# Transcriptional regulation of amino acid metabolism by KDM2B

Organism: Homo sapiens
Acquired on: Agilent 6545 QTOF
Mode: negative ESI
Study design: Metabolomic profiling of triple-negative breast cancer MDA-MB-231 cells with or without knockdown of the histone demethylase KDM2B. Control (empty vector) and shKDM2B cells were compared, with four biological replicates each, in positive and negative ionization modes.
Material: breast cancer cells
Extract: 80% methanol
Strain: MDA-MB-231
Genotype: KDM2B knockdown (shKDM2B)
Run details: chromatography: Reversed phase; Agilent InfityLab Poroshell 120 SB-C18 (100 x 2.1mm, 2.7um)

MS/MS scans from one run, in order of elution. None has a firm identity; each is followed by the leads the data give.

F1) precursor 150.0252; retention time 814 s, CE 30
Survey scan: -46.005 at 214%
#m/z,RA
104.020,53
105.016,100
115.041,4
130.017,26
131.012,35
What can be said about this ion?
Neutral losses: HF to 130.017, CH2O2 to 104.020.

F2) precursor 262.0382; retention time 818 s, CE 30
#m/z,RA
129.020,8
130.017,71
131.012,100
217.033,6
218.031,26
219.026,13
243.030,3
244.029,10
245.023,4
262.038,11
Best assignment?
Reads as metal adduct ion.

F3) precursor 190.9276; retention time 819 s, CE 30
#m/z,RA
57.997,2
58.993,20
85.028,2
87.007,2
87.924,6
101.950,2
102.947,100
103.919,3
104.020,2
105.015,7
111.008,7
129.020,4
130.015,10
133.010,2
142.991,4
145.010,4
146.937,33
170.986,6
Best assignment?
Reads as inorganic or metal-containing ion.

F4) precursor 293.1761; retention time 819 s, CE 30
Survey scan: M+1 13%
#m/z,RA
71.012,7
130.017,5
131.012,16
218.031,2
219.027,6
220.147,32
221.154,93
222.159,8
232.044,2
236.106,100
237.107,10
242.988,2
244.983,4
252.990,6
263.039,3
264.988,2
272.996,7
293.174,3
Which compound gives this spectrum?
The ion is C17H25O4-. A better scan would help confirm this.

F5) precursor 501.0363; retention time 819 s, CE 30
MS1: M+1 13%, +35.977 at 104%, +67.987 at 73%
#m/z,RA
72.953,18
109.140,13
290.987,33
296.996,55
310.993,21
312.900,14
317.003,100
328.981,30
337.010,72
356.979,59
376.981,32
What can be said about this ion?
Formula candidates: C11H23N2O14P2S- 0.21.

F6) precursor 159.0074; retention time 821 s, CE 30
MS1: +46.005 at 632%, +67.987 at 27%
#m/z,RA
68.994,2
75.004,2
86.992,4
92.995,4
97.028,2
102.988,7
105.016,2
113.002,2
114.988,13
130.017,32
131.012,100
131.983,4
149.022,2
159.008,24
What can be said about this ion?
Likely formula C9H4O3 ([M-H]-, ion C9H3O3-).

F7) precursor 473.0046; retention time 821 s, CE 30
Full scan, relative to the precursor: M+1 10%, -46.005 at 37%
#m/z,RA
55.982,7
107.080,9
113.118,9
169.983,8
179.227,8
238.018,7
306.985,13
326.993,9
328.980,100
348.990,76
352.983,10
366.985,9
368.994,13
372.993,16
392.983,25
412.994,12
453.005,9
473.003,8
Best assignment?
Reads as metal adduct ion.

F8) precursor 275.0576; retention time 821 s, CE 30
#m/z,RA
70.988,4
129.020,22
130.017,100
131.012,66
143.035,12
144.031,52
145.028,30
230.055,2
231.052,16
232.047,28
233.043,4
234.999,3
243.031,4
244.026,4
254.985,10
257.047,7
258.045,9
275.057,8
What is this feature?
Probably not a sample metabolite as such: nickel adduct ion, NiC12H15N3O-.
